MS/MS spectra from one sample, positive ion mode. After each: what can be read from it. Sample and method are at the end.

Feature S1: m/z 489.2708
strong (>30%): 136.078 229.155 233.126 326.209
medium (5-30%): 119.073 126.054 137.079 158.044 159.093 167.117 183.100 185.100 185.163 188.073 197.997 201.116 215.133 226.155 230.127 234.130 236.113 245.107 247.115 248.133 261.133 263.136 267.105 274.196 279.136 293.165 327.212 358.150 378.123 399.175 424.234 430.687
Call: Likely formula C25H36N4O6 ([M+H]+, ion C25H37N4O6+). Class: Polypeptides. This scan alone may not settle the call. Retention time: 3.0 min.
Peak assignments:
  158.044: C6H8NO4+
  159.093: C10H11N2+
  226.155: C11H20N3O2+
  229.155: C11H21N2O3+
  233.126: C8H17N4O4+
  236.113: C9H18NO6+
  245.107: C17H13N2+
  263.136: C9H19N4O5+
  279.136: C14H19N2O4+
  293.165: C19H21N2O+
  326.209: C16H28N3O4+

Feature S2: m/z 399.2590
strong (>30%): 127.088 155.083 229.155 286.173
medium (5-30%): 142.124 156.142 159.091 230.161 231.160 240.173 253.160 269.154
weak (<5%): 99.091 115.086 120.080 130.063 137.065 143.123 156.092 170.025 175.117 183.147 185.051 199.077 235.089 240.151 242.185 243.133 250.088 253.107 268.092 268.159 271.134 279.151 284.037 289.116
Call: Likely formula C19H34N4O5 ([M+H]+, ion C19H35N4O5+). Retention time: 3.0 min.
Peak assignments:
  115.086: C5H11N2O+
  127.088: C6H11N2O+
  142.124: C8H16NO+
  155.083: C7H11N2O2+
  159.091: C10H11N2+
  229.155: C11H21N2O3+
  242.185: C12H24N3O2+
Candidates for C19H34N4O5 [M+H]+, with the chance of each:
  CCC(C)C(NC(=O)C1CCCN1C(=O)C(NC(=O)C(C)N)C(C)C)C(=O)O 0.12
  CCC(C)C(N)C(=O)N1CCCC1C(=O)NCC(=O)NC(C(=O)O)C(C)CC 0.07
  CCC(C)C(N)C(=O)NCC(=O)N1CCCC1C(=O)NC(C(=O)O)C(C)CC (in silico) 0.05
  something else 0.76

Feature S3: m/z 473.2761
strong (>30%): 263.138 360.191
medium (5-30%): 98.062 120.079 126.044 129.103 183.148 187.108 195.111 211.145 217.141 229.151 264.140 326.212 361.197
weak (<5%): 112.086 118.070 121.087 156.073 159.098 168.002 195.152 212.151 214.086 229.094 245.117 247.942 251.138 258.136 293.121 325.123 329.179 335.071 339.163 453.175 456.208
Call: Likely formula C25H36N4O5 ([M+H]+, ion C25H37N4O5+). Class: Polypeptides. This scan alone may not settle the call. Retention time: 3.3 min.
Peak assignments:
  121.087: C5H13O3+
  129.103: C6H13N2O+
  183.148: C10H19N2O+
  187.108: C8H15N2O3+
  211.145: C11H19N2O2+
  229.094: C8H13N4O4+
  245.117: C15H17O3+
  263.138: C14H19N2O3+
  326.212: C21H28NO2+
  360.191: C19H26N3O4+
Candidates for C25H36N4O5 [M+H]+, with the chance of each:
  CCC(C)C(N)C(=O)N1CCCC1C(=O)N1CCCC1C(=O)NC(Cc1ccccc1)C(=O)O (in silico) 0.06
  CC(C)CC(N)C(=O)N1CCCC1C(=O)N1CCCC1C(=O)NC(Cc1ccccc1)C(=O)O (in silico) 0.05
  something else 0.89

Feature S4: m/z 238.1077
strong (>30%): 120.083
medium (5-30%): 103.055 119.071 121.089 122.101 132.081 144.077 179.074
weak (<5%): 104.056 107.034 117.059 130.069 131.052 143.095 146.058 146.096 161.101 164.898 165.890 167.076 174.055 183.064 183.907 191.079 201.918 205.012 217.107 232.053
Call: Ion formula C12H16NO4+; adduct and structure open. This scan alone may not settle the call. Some main peaks are unassigned, so the spectrum may be mixed. Retention time: 3.0 min.

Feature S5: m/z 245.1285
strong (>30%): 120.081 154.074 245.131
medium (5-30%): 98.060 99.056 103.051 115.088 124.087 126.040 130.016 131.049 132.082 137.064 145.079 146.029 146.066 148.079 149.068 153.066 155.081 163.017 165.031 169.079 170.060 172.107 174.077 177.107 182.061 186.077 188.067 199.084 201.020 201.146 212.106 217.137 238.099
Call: Likely formula C14H16N2O2 ([M+H]+, ion C14H17N2O2+). Class: Carboxylic acids and derivatives. Retention time: 3.0 min.
Peak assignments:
  98.060: C5H8NO+
  99.056: C4H7N2O+
  103.051: C3H7N2O2+
  115.088: C5H11N2O+
  120.081: C8H10N+
  131.049: C9H7O+
  132.082: C9H10N+
  153.066: C7H9N2O2+
  155.081: C7H11N2O2+
  170.060: C11H8NO+
  182.061: C12H8NO+
  245.131: C14H17N2O2+ (precursor)
Candidates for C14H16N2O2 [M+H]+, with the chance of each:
  cyclo(L-Phe-D-Pro), O=C1NC(Cc2ccccc2)C(=O)N2CCCC12 0.26
  something else 0.74

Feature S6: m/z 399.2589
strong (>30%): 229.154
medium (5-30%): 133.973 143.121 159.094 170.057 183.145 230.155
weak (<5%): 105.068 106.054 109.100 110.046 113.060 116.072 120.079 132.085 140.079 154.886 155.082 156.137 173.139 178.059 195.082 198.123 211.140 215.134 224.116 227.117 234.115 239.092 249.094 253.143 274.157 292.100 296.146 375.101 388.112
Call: Likely formula C19H34N4O5 ([M+H]+, ion C19H35N4O5+). Retention time: 3.1 min.
Peak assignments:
  116.072: C5H10NO2+
  155.082: C7H11N2O2+
  170.057: C6H8N3O3+
  229.154: C11H21N2O3+
Candidates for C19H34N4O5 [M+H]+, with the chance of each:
  CCC(C)C(NC(=O)C1CCCN1C(=O)C(NC(=O)C(C)N)C(C)C)C(=O)O 0.22
  CCC(C)C(NC(=O)C1CCCN1C(=O)C(NC(=O)CN)C(C)CC)C(=O)O (in silico) 0.03
  something else 0.75

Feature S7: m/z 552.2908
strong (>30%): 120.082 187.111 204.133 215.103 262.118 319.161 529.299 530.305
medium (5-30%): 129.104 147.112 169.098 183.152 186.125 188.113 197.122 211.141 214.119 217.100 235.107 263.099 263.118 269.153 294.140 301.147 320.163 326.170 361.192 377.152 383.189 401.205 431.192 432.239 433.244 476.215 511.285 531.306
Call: By mass alone: 129.104 C6H13N2O+, 120.082 C8H10N+. Retention time: 3.2 min.

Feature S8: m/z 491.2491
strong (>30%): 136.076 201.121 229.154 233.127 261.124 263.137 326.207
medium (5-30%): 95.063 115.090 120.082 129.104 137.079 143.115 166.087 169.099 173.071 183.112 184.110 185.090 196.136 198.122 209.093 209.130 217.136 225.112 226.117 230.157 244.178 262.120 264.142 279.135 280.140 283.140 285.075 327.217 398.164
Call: Tentative composition C24H35N4O7+. This spectrum alone may not be enough to confirm it. Retention time: 3.0 min.
Peak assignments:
  120.082: C8H10N+
  129.104: C6H13N2O+
  136.076: C8H10NO+
  166.087: C9H12NO2+
  169.099: C8H13N2O2+
  173.071: C10H9N2O+
  183.112: C9H15N2O2+
  209.093: C10H13N2O3+
  209.130: C11H17N2O2+
  217.136: C13H17N2O+
  229.154: C11H21N2O3+
  261.124: C14H17N2O3+
  262.120: C13H16N3O3+
  279.135: C14H19N2O4+
  280.140: C11H22NO7+
  283.140: C12H19N4O4+
  326.207: C16H28N3O4+
  398.164: C22H24NO6+
Candidates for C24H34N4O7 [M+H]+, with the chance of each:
  CCC(C)C(NC(=O)C(N)CC(=O)O)C(=O)N1CCCC1C(=O)NC(Cc1ccccc1)C(=O)O 0.13
  CC(C)C(NC(=O)C(N)CCC(=O)O)C(=O)N1CCCC1C(=O)NC(Cc1ccccc1)C(=O)O (in silico) 0.05
  something else 0.82

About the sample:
Species: Bacillus subtilis
MS platform: maXis
Strain: EA-CB0015
Genotype: morphotype ML
Dataset: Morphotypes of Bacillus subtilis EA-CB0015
